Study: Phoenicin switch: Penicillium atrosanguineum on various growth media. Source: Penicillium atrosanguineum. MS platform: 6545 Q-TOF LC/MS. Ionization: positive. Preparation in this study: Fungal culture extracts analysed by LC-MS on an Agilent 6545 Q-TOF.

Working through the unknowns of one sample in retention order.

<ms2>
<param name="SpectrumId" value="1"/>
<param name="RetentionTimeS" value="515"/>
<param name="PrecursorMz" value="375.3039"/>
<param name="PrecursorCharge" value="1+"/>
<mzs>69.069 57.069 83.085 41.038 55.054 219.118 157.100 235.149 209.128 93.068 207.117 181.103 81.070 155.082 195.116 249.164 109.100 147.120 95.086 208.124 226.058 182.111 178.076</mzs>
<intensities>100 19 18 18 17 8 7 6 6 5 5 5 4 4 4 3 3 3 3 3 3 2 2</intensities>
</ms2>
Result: The ion is C28H39+. A better scan would help confirm this.
Assigned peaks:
  207.117 C16H15+
  83.085 C6H11+
  81.070 C6H9+
  69.069 C5H9+
  57.069 C4H9+
  55.054 C4H7+
  41.038 C3H5+

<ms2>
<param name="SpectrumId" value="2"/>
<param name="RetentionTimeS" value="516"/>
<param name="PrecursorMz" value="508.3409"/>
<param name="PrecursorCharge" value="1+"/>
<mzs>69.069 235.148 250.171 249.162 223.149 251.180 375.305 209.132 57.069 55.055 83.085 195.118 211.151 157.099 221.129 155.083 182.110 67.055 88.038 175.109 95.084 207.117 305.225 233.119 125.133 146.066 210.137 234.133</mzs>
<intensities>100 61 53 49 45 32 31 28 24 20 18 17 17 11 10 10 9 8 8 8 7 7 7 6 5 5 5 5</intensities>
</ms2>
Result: Low-mass fragments fit 83.085 C6H11+, 69.069 C5H9+, 57.069 C4H9+, 55.055 C4H7+. No confident formula. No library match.

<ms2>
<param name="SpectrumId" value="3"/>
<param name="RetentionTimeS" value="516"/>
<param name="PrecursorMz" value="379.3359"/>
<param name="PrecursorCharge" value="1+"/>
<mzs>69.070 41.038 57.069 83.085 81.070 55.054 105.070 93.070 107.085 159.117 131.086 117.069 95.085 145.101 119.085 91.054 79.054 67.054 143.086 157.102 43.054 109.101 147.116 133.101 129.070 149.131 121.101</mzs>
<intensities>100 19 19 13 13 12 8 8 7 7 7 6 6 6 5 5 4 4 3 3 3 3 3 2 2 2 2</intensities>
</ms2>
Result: The ion is C28H43+. Class: Steroids and steroid derivatives. A better scan would help confirm this.
Possible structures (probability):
  0.23 Ergosterol, CC(C)C(C)C=CC(C)C1CCC2C3=CC=C4CC(O)CCC4(C)C3CCC21C as [M+H-H2O]+
  0.07 CC(C)C(C)C=CC(C)C1CCC2C3C(O)C=C4CC(O)CCC4(C)C3CCC12C as [M+H-2H2O]+
  0.04 CC1=C(C=CC2=CCCC3(C)C2CCC3C(C)C=CC(C)C(C)C)CC(O)CC1 as [M+H-H2O]+
  0.03 ergosta-7,22-diene-3beta,6beta-diol, CC(C)C(C)C=CC(C)C1CCC2C3=CC(O)C4CC(O)CCC4(C)C3CCC21C as [M+H-2H2O]+
  0.63 not listed
Assigned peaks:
  159.117 C12H15+
  145.101 C11H13+
  131.086 C10H11+
  119.085 C9H11+
  117.069 C9H9+
  107.085 C8H11+
  105.070 C8H9+
  95.085 C7H11+
  93.070 C7H9+
  91.054 C7H7+
  83.085 C6H11+
  81.070 C6H9+
  79.054 C6H7+
  69.070 C5H9+
  67.054 C5H7+
  57.069 C4H9+
  55.054 C4H7+
  41.038 C3H5+

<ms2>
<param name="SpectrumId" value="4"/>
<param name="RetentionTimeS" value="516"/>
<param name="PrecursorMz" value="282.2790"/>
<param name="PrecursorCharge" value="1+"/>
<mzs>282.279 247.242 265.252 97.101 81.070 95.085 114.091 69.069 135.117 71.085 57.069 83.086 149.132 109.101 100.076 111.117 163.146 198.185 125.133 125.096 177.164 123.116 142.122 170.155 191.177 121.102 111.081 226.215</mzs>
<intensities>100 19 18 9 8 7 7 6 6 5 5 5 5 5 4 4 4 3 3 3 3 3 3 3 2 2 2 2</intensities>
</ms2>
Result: Tentatively the lipid FA 18:1 amide (C18H35NO, [M+H]+).
Assigned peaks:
  282.279 C18H36NO+ (precursor)
  265.252 C18H33O+
  247.242 C18H31+
  226.215 C14H28NO+
  198.185 C12H24NO+
  149.132 C11H17+
  142.122 C8H16NO+
  135.117 C10H15+
  125.133 C9H17+
  125.096 C8H13O+
  123.116 C9H15+
  121.102 C9H13+
  114.091 C6H12NO+
  111.117 C8H15+
  111.081 C7H11O+
  109.101 C8H13+
  100.076 C5H10NO+
  97.101 C7H13+
  95.085 C7H11+
  83.086 C6H11+
  81.070 C6H9+
  71.085 C5H11+
  69.069 C5H9+
  57.069 C4H9+

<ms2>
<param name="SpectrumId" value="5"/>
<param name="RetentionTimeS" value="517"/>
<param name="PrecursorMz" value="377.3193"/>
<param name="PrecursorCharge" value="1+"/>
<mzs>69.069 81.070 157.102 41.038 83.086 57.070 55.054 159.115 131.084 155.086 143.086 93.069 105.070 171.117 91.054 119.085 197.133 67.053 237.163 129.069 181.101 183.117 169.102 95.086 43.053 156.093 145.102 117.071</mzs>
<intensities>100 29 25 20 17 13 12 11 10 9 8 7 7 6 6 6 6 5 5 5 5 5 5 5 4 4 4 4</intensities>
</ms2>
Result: The ion is C28H41+. Class: Steroids and steroid derivatives. A better scan would help confirm this.
Assigned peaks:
  237.163 C18H21+
  197.133 C15H17+
  183.117 C14H15+
  181.101 C14H13+
  171.117 C13H15+
  169.102 C13H13+
  155.086 C12H11+
  143.086 C11H11+
  129.069 C10H9+
  119.085 C9H11+
  105.070 C8H9+
  95.086 C7H11+
  93.069 C7H9+
  91.054 C7H7+
  83.086 C6H11+
  81.070 C6H9+
  69.069 C5H9+
  67.053 C5H7+
  57.070 C4H9+
  55.054 C4H7+
  41.038 C3H5+

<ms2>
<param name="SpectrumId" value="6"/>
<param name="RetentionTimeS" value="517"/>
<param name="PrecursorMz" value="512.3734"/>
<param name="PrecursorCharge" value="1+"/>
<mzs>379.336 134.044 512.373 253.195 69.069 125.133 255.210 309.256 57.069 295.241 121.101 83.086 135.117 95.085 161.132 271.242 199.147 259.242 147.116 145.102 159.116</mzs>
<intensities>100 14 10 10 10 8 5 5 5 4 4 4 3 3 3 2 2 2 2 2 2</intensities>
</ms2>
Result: [M+H]+ of C32H49NO4, probably 1-(ergostan-3beta-yl)-aspartate, CC(C)C(C)C=CC(C)C1CCC2C3=CC=C4CC(OC(=O)C(N)CC(=O)O)CCC4(C)C3CCC21C. Class: Steroids and steroid derivatives.
Possible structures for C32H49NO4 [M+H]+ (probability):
  0.73 1-(ergostan-3beta-yl)-aspartate, CC(C)C(C)C=CC(C)C1CCC2C3=CC=C4CC(OC(=O)C(N)CC(=O)O)CCC4(C)C3CCC21C
  0.27 not listed
Assigned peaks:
  512.373 C32H50NO4+ (precursor)
  379.336 C28H43+
  309.256 C23H33+
  295.241 C22H31+
  255.210 C19H27+
  253.195 C19H25+
  134.044 C4H8NO4+ (*OC(=O)C(N)CC(=O)O)
  125.133 C9H17+ (*C(C)C=CC(C)C(C)C)
  121.101 C9H13+
  83.086 C6H11+
  69.069 C5H9+
  57.069 C4H9+

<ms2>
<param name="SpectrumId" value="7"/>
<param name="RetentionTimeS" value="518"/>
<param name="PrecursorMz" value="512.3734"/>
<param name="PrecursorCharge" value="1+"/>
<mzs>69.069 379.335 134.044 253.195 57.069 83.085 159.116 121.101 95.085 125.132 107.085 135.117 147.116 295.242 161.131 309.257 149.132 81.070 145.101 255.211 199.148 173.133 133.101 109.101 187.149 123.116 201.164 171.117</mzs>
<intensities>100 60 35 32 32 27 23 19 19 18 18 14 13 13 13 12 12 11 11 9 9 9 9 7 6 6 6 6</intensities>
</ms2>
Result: Tentative composition C32H50NO4+.
Possible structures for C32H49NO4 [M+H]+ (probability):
  0.29 1-(ergostan-3beta-yl)-aspartate, CC(C)C(C)C=CC(C)C1CCC2C3=CC=C4CC(OC(=O)C(N)CC(=O)O)CCC4(C)C3CCC21C
  0.71 not listed
Assigned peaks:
  379.335 C28H43+
  309.257 C23H33+
  295.242 C22H31+
  255.211 C19H27+
  253.195 C19H25+
  201.164 C15H21+
  199.148 C15H19+
  187.149 C14H19+
  173.133 C13H17+
  171.117 C13H15+
  159.116 C12H15+
  149.132 C11H17+
  147.116 C11H15+
  145.101 C11H13+
  135.117 C10H15+
  134.044 C4H8NO4+
  133.101 C10H13+
  125.132 C9H17+
  123.116 C9H15+
  121.101 C9H13+
  109.101 C8H13+
  107.085 C8H11+
  95.085 C7H11+
  83.085 C6H11+
  81.070 C6H9+
  69.069 C5H9+
  57.069 C4H9+

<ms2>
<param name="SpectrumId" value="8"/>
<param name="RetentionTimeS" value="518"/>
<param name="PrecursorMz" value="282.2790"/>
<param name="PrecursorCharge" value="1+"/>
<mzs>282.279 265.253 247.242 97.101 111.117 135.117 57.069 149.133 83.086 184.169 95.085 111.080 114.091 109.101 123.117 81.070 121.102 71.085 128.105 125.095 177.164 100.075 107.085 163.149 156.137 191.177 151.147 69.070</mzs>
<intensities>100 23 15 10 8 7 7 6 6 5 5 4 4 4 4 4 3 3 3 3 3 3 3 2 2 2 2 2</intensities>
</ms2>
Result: Tentatively the lipid FA 18:1 amide (C18H35NO, [M+H]+).
Assigned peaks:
  282.279 C18H36NO+ (precursor)
  265.253 C18H33O+
  247.242 C18H31+
  184.169 C11H22NO+
  156.137 C9H18NO+
  151.147 C11H19+
  149.133 C11H17+
  135.117 C10H15+
  125.095 C8H13O+
  123.117 C9H15+
  114.091 C6H12NO+
  111.117 C8H15+
  111.080 C7H11O+
  109.101 C8H13+
  107.085 C8H11+
  100.075 C5H10NO+
  97.101 C7H13+
  95.085 C7H11+
  83.086 C6H11+
  81.070 C6H9+
  71.085 C5H11+
  69.070 C5H9+

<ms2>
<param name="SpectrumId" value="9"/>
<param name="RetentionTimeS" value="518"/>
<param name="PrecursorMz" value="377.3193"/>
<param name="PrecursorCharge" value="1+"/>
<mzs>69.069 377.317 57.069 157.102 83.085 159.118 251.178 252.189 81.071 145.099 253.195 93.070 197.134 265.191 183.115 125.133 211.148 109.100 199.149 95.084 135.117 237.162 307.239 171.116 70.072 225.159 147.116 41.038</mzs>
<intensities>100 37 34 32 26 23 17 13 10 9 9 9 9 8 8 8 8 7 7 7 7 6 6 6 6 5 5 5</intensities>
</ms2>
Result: Likely formula C28H44O2 ([M+H-2H2O]+, ion C28H41+). Class: Steroids and steroid derivatives.
Possible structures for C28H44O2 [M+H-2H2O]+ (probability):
  0.11 5,6-Epoxyergosterol, CC(C)C(C)C=CC(C)C1CCC2C3=CC4OC45CC(O)CCC5(C)C3CCC21C
  0.04 CC(C)C(C)C=CC(C)C1CCC2C3=CCC4(O)CC(O)CCC4(C)C3=CCC21C (in silico)
  0.04 CC(C)C(C)C=CC(C)C1CCC2C3=CC(O)C4=CC(O)CCC4(C)C3CCC21C (in silico)
  0.81 not listed
Assigned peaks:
  377.317 C28H41+ (precursor)
  253.195 C19H25+
  251.178 C19H23+
  211.148 C16H19+
  171.116 C13H15+
  157.102 C12H13+
  147.116 C11H15+
  135.117 C10H15+
  125.133 C9H17+
  109.100 C8H13+
  93.070 C7H9+
  83.085 C6H11+
  81.071 C6H9+
  69.069 C5H9+
  57.069 C4H9+

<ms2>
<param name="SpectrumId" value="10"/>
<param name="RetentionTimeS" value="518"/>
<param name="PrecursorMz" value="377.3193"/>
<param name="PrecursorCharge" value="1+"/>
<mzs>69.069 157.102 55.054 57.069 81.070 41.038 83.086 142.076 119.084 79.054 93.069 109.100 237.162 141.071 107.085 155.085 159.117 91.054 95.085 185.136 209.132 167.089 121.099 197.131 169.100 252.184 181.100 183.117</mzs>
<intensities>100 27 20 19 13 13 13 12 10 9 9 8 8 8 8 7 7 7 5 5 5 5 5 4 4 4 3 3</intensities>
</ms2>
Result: The ion is C28H41+. Class: Steroids and steroid derivatives. A better scan would help confirm this.
Assigned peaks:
  209.132 C16H17+
  159.117 C12H15+
  157.102 C12H13+
  155.085 C12H11+
  141.071 C11H9+
  109.100 C8H13+
  107.085 C8H11+
  95.085 C7H11+
  93.069 C7H9+
  91.054 C7H7+
  83.086 C6H11+
  81.070 C6H9+
  79.054 C6H7+
  69.069 C5H9+
  57.069 C4H9+
  55.054 C4H7+
  41.038 C3H5+

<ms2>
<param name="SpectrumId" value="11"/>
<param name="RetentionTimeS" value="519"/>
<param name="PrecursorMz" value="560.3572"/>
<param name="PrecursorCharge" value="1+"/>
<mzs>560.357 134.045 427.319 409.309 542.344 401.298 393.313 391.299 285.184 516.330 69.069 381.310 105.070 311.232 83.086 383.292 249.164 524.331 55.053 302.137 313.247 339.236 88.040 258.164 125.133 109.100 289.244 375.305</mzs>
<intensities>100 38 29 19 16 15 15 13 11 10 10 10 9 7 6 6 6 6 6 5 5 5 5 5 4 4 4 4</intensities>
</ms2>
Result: Tentative composition C32H50NO7+.
Assigned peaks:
  560.357 C32H50NO7+ (precursor)
  516.330 C30H46NO6+
  427.319 C28H43O3+
  409.309 C28H41O2+
  393.313 C28H41O+
  391.299 C28H39O+
  375.305 C28H39+
  339.236 C16H35O7+
  302.137 C14H22O7+•
  285.184 C19H25O2+
  249.164 C19H21+
  134.045 C4H8NO4+
  125.133 C9H17+
  109.100 C8H13+
  105.070 C8H9+
  83.086 C6H11+
  69.069 C5H9+
  55.053 C4H7+

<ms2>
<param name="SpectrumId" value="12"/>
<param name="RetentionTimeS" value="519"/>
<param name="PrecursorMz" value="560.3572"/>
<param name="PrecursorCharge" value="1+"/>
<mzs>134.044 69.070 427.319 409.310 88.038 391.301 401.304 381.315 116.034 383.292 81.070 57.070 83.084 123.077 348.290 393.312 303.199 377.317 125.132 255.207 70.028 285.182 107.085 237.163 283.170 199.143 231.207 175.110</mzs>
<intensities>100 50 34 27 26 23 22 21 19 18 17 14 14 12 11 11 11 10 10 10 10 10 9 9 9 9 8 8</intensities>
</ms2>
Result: Likely formula C32H49NO7 ([M+H]+, ion C32H50NO7+).
Assigned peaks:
  427.319 C28H43O3+
  409.310 C28H41O2+
  401.304 C26H41O3+
  391.301 C28H39O+
  383.292 C26H39O2+
  381.315 C27H41O+
  348.290 C22H38NO2+
  303.199 C22H25N+•
  283.170 C19H23O2+
  237.163 C18H21+
  134.044 C4H8NO4+
  125.132 C9H17+
  116.034 C4H6NO3+
  107.085 C8H11+
  88.038 C3H6NO2+
  81.070 C6H9+
  70.028 C3H4NO+
  69.070 C5H9+
  57.070 C4H9+

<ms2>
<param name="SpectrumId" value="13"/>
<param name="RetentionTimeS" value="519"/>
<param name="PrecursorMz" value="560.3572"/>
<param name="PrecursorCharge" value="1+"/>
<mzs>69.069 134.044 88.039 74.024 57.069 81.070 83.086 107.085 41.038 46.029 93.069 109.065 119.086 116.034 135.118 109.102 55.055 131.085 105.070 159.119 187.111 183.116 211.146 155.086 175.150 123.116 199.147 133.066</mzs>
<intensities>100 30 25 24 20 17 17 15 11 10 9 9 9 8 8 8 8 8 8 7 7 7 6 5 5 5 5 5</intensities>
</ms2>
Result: Likely formula C32H49NO7 ([M+H]+, ion C32H50NO7+). Class: Steroids and steroid derivatives.
Assigned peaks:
  199.147 C15H19+
  187.111 C13H15O+
  155.086 C12H11+
  134.044 C4H8NO4+
  131.085 C10H11+
  119.086 C9H11+
  116.034 C4H6NO3+
  109.102 C8H13+
  109.065 C7H9O+
  107.085 C8H11+
  105.070 C8H9+
  93.069 C7H9+
  88.039 C3H6NO2+
  83.086 C6H11+
  81.070 C6H9+
  74.024 C2H4NO2+
  69.069 C5H9+
  55.055 C4H7+
  46.029 CH4NO+
  41.038 C3H5+

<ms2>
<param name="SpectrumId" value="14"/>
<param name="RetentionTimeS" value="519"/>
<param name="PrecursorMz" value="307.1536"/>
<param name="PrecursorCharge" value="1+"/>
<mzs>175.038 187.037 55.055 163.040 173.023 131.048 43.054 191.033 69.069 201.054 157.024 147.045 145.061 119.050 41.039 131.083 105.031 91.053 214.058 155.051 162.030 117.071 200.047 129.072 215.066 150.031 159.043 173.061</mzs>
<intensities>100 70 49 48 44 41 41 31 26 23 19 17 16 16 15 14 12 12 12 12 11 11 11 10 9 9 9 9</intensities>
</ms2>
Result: Tentative composition C17H23O5+. A better scan would help confirm this.

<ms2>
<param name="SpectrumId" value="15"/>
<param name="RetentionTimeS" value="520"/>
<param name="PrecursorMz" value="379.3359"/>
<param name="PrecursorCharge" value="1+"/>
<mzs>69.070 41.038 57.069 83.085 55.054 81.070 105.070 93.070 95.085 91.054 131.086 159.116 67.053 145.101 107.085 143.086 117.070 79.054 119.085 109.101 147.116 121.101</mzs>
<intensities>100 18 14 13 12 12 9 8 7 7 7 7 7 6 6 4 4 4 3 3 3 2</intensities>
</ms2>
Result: The ion is C28H43+. Class: Steroids and steroid derivatives. A better scan would help confirm this.
Possible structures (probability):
  0.23 Ergosterol, CC(C)C(C)C=CC(C)C1CCC2C3=CC=C4CC(O)CCC4(C)C3CCC21C as [M+H-H2O]+
  0.07 CC(C)C(C)C=CC(C)C1CCC2C3C(O)C=C4CC(O)CCC4(C)C3CCC12C as [M+H-2H2O]+
  0.04 CC1=C(C=CC2=CCCC3(C)C2CCC3C(C)C=CC(C)C(C)C)CC(O)CC1 as [M+H-H2O]+
  0.03 ergosta-7,22-diene-3beta,6beta-diol, CC(C)C(C)C=CC(C)C1CCC2C3=CC(O)C4CC(O)CCC4(C)C3CCC21C as [M+H-2H2O]+
  0.63 not listed
Assigned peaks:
  159.116 C12H15+
  145.101 C11H13+
  143.086 C11H11+
  131.086 C10H11+
  107.085 C8H11+
  105.070 C8H9+
  95.085 C7H11+
  93.070 C7H9+
  91.054 C7H7+
  83.085 C6H11+
  81.070 C6H9+
  69.070 C5H9+
  67.053 C5H7+
  57.069 C4H9+
  55.054 C4H7+
  41.038 C3H5+

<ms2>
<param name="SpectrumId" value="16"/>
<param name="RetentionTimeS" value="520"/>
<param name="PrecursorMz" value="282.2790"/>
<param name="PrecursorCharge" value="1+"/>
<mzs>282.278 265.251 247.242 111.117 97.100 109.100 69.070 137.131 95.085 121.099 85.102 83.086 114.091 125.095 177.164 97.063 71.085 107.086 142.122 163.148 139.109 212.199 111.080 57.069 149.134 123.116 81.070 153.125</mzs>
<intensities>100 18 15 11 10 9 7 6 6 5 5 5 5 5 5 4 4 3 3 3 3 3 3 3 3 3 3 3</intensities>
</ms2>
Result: The ion is C18H36NO+. Class: Fatty Acyls.
Assigned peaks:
  282.278 C18H36NO+ (precursor)
  247.242 C18H31+
  142.122 C8H16NO+
  125.095 C8H13O+
  114.091 C6H12NO+
  111.117 C8H15+
  111.080 C7H11O+
  109.100 C8H13+
  107.086 C8H11+
  97.100 C7H13+
  95.085 C7H11+
  85.102 C6H13+
  83.086 C6H11+
  81.070 C6H9+
  71.085 C5H11+
  69.070 C5H9+

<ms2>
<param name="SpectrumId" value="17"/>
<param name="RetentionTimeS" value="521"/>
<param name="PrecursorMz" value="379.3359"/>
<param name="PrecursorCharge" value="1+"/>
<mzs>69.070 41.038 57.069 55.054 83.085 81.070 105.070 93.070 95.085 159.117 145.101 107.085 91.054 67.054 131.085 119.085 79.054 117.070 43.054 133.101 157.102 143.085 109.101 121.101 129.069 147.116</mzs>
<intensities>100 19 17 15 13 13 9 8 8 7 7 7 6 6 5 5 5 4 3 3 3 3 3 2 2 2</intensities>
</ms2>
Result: The ion is C28H43+. Class: Steroids and steroid derivatives. A better scan would help confirm this.
Possible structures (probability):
  0.23 Ergosterol, CC(C)C(C)C=CC(C)C1CCC2C3=CC=C4CC(O)CCC4(C)C3CCC21C as [M+H-H2O]+
  0.07 CC(C)C(C)C=CC(C)C1CCC2C3C(O)C=C4CC(O)CCC4(C)C3CCC12C as [M+H-2H2O]+
  0.04 CC1=C(C=CC2=CCCC3(C)C2CCC3C(C)C=CC(C)C(C)C)CC(O)CC1 as [M+H-H2O]+
  0.03 ergosta-7,22-diene-3beta,6beta-diol, CC(C)C(C)C=CC(C)C1CCC2C3=CC(O)C4CC(O)CCC4(C)C3CCC21C as [M+H-2H2O]+
  0.63 not listed
Assigned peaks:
  159.117 C12H15+
  145.101 C11H13+
  131.085 C10H11+
  119.085 C9H11+
  117.070 C9H9+
  107.085 C8H11+
  105.070 C8H9+
  95.085 C7H11+
  93.070 C7H9+
  91.054 C7H7+
  83.085 C6H11+
  81.070 C6H9+
  79.054 C6H7+
  69.070 C5H9+
  67.054 C5H7+
  57.069 C4H9+
  55.054 C4H7+
  41.038 C3H5+

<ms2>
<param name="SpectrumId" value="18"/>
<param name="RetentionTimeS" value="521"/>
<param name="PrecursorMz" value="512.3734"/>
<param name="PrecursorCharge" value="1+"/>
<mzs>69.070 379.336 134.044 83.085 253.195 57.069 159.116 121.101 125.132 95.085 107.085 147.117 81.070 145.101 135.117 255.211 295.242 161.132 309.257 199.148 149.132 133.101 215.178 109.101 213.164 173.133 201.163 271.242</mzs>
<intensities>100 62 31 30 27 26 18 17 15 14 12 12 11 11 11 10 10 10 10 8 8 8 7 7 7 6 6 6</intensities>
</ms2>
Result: Tentative composition C32H50NO4+.
Possible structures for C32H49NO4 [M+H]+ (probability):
  0.29 1-(ergostan-3beta-yl)-aspartate, CC(C)C(C)C=CC(C)C1CCC2C3=CC=C4CC(OC(=O)C(N)CC(=O)O)CCC4(C)C3CCC21C
  0.71 not listed
Assigned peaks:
  379.336 C28H43+
  309.257 C23H33+
  295.242 C22H31+
  271.242 C20H31+
  255.211 C19H27+
  253.195 C19H25+
  213.164 C16H21+
  201.163 C15H21+
  199.148 C15H19+
  173.133 C13H17+
  161.132 C12H17+
  159.116 C12H15+
  149.132 C11H17+
  147.117 C11H15+
  145.101 C11H13+
  135.117 C10H15+
  134.044 C4H8NO4+
  133.101 C10H13+
  125.132 C9H17+
  121.101 C9H13+
  109.101 C8H13+
  107.085 C8H11+
  95.085 C7H11+
  83.085 C6H11+
  81.070 C6H9+
  69.070 C5H9+
  57.069 C4H9+

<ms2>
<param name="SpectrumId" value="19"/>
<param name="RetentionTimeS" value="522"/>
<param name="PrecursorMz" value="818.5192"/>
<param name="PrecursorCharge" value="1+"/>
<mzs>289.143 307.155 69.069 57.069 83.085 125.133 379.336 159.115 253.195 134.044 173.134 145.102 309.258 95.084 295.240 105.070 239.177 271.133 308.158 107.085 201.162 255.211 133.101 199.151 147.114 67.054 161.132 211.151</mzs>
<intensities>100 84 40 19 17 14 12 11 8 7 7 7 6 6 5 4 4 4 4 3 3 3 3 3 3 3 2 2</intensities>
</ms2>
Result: Low-mass fragments fit 125.133 C9H17+, 83.085 C6H11+, 57.069 C4H9+. No confident formula. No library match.
